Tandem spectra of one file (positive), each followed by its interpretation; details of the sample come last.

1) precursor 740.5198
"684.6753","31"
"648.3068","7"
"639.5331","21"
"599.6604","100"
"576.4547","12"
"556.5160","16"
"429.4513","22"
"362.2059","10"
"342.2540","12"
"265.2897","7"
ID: Ion formula C41H75NO8P+; adduct and structure open. This scan alone may not settle the call. Retention time: 52.6 min.

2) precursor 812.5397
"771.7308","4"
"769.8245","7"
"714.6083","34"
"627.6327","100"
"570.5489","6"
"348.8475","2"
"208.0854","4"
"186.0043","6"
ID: Tentative composition C44H79NO10P+. Much of the strong signal is not assigned to this ion. Retention time: 50.8 min.

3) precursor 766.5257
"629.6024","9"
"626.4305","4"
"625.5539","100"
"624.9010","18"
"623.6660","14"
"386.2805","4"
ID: Ion formula C43H75NO8P+; adduct and structure open. Class: Glycerophospholipids. What was isolated is the M+2 isotope of that ion. (p = 0.94). Retention time: 51.9 min.

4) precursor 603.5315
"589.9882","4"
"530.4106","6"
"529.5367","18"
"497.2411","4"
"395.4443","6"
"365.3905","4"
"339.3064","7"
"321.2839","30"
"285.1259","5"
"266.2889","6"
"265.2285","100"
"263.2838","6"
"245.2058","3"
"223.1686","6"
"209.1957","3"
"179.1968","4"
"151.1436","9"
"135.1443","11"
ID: Ion formula C39H71O4+; adduct and structure open. This scan alone may not settle the call. Retention time: 50.9 min.

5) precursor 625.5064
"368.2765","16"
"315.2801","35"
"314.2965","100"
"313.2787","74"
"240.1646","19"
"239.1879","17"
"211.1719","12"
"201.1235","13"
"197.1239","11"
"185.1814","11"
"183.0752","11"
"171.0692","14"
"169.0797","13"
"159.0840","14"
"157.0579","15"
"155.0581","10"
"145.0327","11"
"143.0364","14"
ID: No formula scored well. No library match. Retention time: 52.1 min.

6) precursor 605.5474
"605.5484","58" C39H73O4+ (precursor)
"575.3047","9"
"265.2517","22" C18H33O+
"247.2412","11" C18H31+
"165.1636","7" C12H21+
"163.1477","7" C12H19+
"149.1322","18" C11H17+
"137.1322","11" C10H17+
"135.1166","37" C10H15+
"123.1166","26" C9H15+
"121.1009","40" C9H13+
"117.0098","100"
"111.1167","28" C8H15+
"109.1010","67" C8H13+
"107.0853","13" C8H11+
"97.1011","51" C7H13+
"95.0854","98" C7H11+
"93.0697","12" C7H9+
ID: Ion formula C39H73O4+; adduct and structure open. Class: Glycerolipids. (p = 0.96). Retention time: 52.8 min.

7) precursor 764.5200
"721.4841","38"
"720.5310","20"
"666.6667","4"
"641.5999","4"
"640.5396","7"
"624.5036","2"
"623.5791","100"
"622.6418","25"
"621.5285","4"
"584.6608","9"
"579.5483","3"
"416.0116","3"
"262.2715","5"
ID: Tentative composition C43H75NO8P+. Much of the strong signal is not assigned to this ion. Retention time: 53.0 min.

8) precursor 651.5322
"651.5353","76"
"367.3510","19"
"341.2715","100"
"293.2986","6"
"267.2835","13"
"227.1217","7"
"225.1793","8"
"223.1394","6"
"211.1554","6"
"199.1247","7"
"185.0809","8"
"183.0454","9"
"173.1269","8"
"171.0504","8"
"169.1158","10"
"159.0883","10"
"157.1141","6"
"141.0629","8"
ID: Ion formula C43H71O4+; adduct and structure open. This scan alone may not settle the call. Retention time: 49.3 min.

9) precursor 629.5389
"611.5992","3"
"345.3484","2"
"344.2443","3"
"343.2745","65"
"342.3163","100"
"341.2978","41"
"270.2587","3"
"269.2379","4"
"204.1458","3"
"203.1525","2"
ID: Tentative composition C41H71O4+. What was isolated is the M+2 isotope of that ion. Retention time: 50.1 min.

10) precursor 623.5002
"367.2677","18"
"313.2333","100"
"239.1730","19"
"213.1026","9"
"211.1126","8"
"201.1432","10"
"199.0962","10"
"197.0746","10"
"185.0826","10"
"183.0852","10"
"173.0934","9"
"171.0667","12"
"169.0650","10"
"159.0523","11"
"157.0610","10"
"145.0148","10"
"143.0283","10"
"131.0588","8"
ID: Ion formula C41H67O4+; adduct and structure open. This scan alone may not settle the call. Much of the strong signal is not assigned to this ion. Retention time: 52.0 min.

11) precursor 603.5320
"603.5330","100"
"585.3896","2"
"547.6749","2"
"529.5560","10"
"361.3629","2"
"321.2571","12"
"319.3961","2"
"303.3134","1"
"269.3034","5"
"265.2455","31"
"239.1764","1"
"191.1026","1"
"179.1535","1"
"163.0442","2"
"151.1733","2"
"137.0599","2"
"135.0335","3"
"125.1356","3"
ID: Ion formula C39H71O4+; adduct and structure open. This scan alone may not settle the call. Retention time: 49.5 min.

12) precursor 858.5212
"771.6062","38"
"760.6355","14"
"691.7095","4"
"674.2169","4"
"673.5775","100" C43H77O5+ (loss of C3HNNaO5P)
"651.6437","17"
"207.9819","12"
ID: C46H78NNaO10P+; most likely C46H78NO10P as [M+Na]+. No structure assigned. Class: Glycerophospholipids. This scan alone may not settle the call. (p = 0.91). Retention time: 48.7 min.

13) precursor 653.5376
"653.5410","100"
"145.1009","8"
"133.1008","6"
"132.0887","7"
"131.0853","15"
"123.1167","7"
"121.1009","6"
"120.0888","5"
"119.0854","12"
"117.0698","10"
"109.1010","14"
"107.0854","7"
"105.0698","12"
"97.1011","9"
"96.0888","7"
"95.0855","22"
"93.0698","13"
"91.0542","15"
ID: Small ions: 145.1009 C11H13+, 133.1008 C10H13+, 131.0853 C10H11+, 123.1167 C9H15+, 121.1009 C9H13+, 119.0854 C9H11+, 117.0698 C9H9+, 109.1010 C8H13+, 107.0854 C8H11+, 105.0698 C8H9+, 97.1011 C7H13+, 95.0855 C7H11+, 93.0698 C7H9+, 91.0542 C7H7+. Commonly read as 91.0542 (benzyl or tropylium), though other structures fit. No formula scored well. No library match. Retention time: 48.9 min.

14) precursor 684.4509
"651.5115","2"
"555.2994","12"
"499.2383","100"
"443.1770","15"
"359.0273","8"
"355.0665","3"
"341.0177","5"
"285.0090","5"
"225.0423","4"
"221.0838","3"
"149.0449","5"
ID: Likely siloxane background ion. This scan alone may not settle the call. (p = 0.93). Retention time: 48.7 min.

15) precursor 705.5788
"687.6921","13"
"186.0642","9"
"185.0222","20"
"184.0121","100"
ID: Tentative composition C39H80N2O6P+. What was isolated is the M+2 isotope of that ion. (p = 0.76). Retention time: 49.6 min.

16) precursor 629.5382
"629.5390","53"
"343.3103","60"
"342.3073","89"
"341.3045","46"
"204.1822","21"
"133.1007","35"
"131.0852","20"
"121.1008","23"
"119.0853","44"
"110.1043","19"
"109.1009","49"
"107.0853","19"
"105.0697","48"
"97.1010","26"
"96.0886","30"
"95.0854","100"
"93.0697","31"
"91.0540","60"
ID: Tentative composition C41H71O4+. Retention time: 49.1 min.

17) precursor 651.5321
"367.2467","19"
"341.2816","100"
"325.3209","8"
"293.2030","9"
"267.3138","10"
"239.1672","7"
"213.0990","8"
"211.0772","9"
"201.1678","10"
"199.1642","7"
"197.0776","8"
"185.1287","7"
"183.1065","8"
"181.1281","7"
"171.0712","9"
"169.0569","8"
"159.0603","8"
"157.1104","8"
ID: Ion formula C43H71O4+; adduct and structure open. This scan alone may not settle the call. Retention time: 51.4 min.

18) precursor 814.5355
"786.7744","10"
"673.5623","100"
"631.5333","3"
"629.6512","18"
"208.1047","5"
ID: Ion formula C47H77NO8P+; adduct and structure open. This scan alone may not settle the call. Retention time: 50.8 min.

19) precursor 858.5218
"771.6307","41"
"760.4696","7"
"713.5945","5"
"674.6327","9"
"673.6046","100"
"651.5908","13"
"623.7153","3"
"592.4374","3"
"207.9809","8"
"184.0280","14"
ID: Ion formula C46H78NNaO10P+; adduct and structure open. This scan alone may not settle the call. Much of the strong signal is not assigned to this ion. Retention time: 50.2 min.

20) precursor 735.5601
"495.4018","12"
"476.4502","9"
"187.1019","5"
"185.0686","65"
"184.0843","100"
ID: Ranked ion formulas (unconfirmed): C39H80N2O8P+ (91% of fragment height). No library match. Retention time: 51.4 min.

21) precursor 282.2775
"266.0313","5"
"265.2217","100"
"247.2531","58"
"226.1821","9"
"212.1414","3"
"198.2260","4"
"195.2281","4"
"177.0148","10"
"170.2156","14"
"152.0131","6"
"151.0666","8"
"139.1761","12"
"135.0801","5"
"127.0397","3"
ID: Ion formula C18H36NO+; adduct and structure open. This scan alone may not settle the call. Much of the strong signal is not assigned to this ion. Retention time: 50.8 min.

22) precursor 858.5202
"772.4099","2"
"771.5513","48"
"760.7006","14"
"691.6198","4"
"674.6536","2"
"673.5675","100" C43H78O3P+ (loss of C3NNaO7)
"651.6710","23"
"207.9200","10"
ID: C46H78NNaO10P+; most likely C46H78NO10P as [M+Na]+. No structure assigned. Class: Glycerophospholipids. This scan alone may not settle the call. (p = 0.91). Retention time: 51.3 min.

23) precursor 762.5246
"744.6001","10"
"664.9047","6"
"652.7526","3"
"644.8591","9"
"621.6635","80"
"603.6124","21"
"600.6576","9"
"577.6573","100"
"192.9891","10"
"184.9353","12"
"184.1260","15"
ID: Ion formula C40H77NO10P+; adduct and structure open. This scan alone may not settle the call. Much of the strong signal is not assigned to this ion. Retention time: 51.0 min.

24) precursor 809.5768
"187.0808","2"
"186.0772","22"
"185.0765","30"
"184.0728","100" C5H15NO4P+
"124.9994","4"
ID: Tentatively the lipid PE 40:6 (C45H78NO8P, [M+NH4]+). This scan alone may not settle the call. (p = 0.67). Retention time: 50.2 min.

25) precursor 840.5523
"815.4067","7"
"655.5470","40"
"654.5462","12" C42H72NO4+ (loss of C7H7O4P)
"653.5366","15"
"651.5056","6"
"343.3118","10"
"342.3082","11"
"341.3048","8" C21H41O3+
"300.0875","6"
"184.0729","100" C5H15NO4P+
"133.1013","6" C10H13+
"131.0854","7" C10H11+
"109.1015","8" C8H13+
"105.0696","6" C8H9+
"96.0889","6"
"95.0853","8" C7H11+
"93.0698","8" C7H9+
"91.0540","6" C7H7+
ID: Tentative composition C49H79NO8P+. This scan alone may not settle the call. (p = 0.53). Retention time: 48.9 min.

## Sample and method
Sample origin: Mus musculus
MS platform: LTQ Orbitrap Velos
Study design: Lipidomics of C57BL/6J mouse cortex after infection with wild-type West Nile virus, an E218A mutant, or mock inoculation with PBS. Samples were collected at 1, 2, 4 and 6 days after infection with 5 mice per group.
Treatment: mock (PBS)
Method: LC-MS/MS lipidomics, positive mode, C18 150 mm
Extract: MPLEx chloroform/methanol, lipid phase
Strain: C57BL/6J
Material: brain cortex
Time: 2 days
Study: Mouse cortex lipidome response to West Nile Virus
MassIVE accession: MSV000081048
